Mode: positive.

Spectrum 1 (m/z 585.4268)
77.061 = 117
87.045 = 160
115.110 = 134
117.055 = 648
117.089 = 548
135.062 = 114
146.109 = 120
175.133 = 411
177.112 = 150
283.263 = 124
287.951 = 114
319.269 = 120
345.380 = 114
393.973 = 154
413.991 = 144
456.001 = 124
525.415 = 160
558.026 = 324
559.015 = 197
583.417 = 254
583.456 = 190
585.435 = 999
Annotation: Small ions: 117.055 C5H9O3+. No confident formula. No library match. Retention 525 s.

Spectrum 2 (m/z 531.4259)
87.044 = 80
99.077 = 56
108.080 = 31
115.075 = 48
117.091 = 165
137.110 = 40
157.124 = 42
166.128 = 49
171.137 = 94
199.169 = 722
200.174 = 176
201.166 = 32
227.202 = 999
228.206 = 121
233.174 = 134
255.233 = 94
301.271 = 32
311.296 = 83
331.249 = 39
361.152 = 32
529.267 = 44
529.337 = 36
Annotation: Composition C30H59O7+; not identified further. A better scan would help confirm this. Retention 525 s.

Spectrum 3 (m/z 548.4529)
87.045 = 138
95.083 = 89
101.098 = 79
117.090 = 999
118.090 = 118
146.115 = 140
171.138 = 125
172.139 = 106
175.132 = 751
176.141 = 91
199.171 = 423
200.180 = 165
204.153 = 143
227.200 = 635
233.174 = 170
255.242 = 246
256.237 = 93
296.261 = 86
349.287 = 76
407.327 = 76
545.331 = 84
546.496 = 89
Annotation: Ion formula probably C30H62NO7+. Retention 526 s.

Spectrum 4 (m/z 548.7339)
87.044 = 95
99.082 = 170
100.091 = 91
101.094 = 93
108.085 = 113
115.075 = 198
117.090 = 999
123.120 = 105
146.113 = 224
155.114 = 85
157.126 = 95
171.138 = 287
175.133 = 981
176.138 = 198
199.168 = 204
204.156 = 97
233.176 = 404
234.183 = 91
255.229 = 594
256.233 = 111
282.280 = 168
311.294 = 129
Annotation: Small ions: 171.138 C10H19O2+, 87.044 C4H7O2+. No confident formula. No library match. Retention 527 s.

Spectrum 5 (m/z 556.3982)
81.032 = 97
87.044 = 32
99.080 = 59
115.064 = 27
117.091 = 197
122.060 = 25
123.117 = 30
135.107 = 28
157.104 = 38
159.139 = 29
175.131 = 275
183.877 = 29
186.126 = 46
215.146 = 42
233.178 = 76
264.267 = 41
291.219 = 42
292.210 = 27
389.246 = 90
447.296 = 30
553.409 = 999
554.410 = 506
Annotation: Small ions: 117.091 C6H13O2+, 99.080 C6H11O+. No confident formula. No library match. Retention 528 s.

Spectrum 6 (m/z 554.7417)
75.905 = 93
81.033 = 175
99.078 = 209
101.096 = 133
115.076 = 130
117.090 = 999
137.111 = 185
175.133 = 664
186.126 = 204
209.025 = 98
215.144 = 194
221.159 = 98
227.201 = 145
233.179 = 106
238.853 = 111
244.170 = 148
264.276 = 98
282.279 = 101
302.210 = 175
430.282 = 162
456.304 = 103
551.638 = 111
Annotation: Small ions: 115.076 C6H11O2+, 101.096 C6H13O+. No confident formula. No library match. Retention 529 s.

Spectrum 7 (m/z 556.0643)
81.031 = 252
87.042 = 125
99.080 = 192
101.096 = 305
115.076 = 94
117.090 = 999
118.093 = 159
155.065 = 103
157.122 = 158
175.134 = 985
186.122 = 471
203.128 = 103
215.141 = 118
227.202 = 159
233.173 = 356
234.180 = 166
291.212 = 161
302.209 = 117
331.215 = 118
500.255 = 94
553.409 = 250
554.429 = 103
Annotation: Small ions: 115.076 C6H11O2+, 101.096 C6H13O+. No confident formula. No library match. Retention 530 s.

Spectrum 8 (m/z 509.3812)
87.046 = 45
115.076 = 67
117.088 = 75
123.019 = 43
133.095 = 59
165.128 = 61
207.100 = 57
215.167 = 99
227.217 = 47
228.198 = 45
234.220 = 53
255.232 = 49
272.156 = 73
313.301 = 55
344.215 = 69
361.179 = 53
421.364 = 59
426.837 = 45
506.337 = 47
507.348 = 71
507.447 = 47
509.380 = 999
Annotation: Ion formula probably C28H54NaO6+. This ion alone may not settle the call. Retention 531 s.

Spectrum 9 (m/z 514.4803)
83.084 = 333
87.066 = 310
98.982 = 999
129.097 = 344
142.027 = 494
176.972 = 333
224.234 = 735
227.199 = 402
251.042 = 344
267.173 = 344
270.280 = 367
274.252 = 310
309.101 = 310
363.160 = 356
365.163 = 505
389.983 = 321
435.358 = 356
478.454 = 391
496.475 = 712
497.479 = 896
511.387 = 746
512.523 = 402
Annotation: No confident formula. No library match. Retention 531 s.

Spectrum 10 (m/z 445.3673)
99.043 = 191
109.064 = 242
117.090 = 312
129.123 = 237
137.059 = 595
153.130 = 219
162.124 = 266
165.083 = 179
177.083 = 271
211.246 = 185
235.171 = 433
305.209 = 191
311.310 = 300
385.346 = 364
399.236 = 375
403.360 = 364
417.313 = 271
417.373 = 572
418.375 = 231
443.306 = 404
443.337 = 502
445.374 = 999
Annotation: Neutral losses: CO to 417.373, C2H4O2 to 385.346. Small ions: 162.124 C6H16N3O2+. No confident formula. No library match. Retention 533 s.

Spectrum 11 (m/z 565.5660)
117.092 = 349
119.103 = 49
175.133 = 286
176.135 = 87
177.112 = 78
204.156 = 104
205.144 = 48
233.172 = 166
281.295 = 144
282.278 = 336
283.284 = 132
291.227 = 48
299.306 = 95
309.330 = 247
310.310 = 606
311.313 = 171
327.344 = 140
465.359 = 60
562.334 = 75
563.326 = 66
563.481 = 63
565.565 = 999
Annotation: Ion formula probably C36H73N2O2+. A better scan would help confirm this. Retention 535 s.

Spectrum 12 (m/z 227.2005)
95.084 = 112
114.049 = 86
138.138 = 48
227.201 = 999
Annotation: Composition C14H27O2+; not identified further. A better scan would help confirm this. Retention 538 s.

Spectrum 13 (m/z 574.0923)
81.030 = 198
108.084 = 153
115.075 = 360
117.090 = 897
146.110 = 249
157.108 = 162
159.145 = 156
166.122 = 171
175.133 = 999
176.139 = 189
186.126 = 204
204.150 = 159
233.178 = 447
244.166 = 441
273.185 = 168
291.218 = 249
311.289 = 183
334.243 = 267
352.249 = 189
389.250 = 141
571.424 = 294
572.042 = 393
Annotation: Small ions: 166.122 C10H16NO+, 157.108 C6H13N4O+, 115.075 C6H11O2+. No confident formula. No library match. Retention 539 s.

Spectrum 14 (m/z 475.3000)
98.985 = 999 H4O4P+
116.994 = 142
127.036 = 27
209.148 = 39
239.205 = 25
251.043 = 43
267.171 = 191 C12H28O4P+
307.103 = 39
343.215 = 35
363.171 = 117 C20H28O4P+ (C8H16 lost)
364.170 = 24
419.231 = 100
419.273 = 28
420.240 = 24
435.363 = 179
436.365 = 34
460.249 = 27
472.320 = 29
473.201 = 25
473.269 = 25
473.315 = 65
475.296 = 59 precursor
Annotation: Ion formula probably C28H44O4P+. A better scan would help confirm this. Retention 541 s.

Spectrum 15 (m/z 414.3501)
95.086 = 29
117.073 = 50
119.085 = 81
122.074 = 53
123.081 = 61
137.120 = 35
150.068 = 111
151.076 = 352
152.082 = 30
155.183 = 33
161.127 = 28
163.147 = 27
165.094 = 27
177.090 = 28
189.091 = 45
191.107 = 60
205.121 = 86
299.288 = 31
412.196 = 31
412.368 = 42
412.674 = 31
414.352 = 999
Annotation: Small ions: 123.081 C8H11O+, 119.085 C9H11+, 95.086 C7H11+. No confident formula. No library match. Retention 543 s.

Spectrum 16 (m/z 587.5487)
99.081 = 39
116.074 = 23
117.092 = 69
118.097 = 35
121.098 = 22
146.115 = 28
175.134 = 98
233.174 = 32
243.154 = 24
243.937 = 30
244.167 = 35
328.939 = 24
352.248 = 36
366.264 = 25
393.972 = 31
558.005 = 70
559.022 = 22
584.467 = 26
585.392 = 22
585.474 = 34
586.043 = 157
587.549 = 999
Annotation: Ion formula probably C36H72N2NaO2+. This ion alone may not settle the call. Retention 544 s.

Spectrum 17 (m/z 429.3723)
85.101 = 21 C6H13+
111.114 = 27
122.102 = 20
149.096 = 45 C10H13O+
159.117 = 20 C12H15+
163.111 = 96 C11H15O+
165.091 = 362 C10H13O2+
166.095 = 103
176.084 = 25
177.092 = 48 C11H13O2+
191.109 = 68
192.108 = 19
205.123 = 57
219.138 = 25 C14H19O2+
233.157 = 21
247.172 = 25
289.219 = 19
303.230 = 22 C20H31O2+ (C9H18 lost)
411.360 = 20
427.303 = 105
427.357 = 34
429.374 = 999 precursor
Annotation: Composition C29H49O2+; not identified further. A better scan would help confirm this. Retention 546 s.

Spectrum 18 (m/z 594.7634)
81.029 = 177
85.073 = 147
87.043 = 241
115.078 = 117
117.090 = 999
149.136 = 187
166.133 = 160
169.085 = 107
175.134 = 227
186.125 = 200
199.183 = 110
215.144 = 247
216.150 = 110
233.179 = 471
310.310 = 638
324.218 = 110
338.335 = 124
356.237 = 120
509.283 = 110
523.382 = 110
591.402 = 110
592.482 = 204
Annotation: Small ions: 87.043 C4H7O2+. No confident formula. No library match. Retention 547 s.

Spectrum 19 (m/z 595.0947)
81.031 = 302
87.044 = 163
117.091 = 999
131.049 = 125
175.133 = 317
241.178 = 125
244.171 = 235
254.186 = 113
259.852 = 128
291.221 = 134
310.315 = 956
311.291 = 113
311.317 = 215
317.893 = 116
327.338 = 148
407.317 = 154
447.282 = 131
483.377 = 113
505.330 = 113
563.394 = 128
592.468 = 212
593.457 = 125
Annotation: Small ions: 117.091 C6H13O2+, 87.044 C4H7O2+. No confident formula. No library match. Retention 547 s.

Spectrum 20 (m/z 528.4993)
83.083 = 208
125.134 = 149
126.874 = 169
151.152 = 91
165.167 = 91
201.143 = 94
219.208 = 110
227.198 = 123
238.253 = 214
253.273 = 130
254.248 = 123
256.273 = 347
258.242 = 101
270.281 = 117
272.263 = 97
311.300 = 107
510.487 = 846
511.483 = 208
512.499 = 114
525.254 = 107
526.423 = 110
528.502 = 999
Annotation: Neutral losses: H2O to 510.487. No confident formula. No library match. Retention 548 s.

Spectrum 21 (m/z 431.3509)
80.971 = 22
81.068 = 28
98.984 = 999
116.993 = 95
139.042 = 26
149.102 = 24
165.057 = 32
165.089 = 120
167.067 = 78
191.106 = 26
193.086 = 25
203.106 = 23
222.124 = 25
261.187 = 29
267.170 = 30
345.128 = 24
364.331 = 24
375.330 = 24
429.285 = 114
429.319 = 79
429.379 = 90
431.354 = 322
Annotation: Ion formula probably C28H47O3+. A better scan would help confirm this. Some main peaks are unassigned, so the spectrum may be mixed. Retention 548 s.

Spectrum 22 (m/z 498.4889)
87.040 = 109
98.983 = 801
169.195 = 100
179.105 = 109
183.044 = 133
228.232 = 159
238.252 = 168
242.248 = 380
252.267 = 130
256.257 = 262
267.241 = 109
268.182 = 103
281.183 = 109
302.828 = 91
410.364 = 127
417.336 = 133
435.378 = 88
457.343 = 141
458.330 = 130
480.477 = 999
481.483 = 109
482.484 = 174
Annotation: Neutral losses: H2O to 480.477. Small ions: 169.195 C12H25+. No confident formula. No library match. Retention 550 s.

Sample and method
Organism or sample type: Homo sapiens
Mass spectrometer: maXis impact HD
Method: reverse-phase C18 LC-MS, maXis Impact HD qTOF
Extract: 90% ethanol-water
Material: stool (fecal swab)
Title: American Gut Phase 1 - Metabolomics
Keywords: human, stool, fecal, metabolome
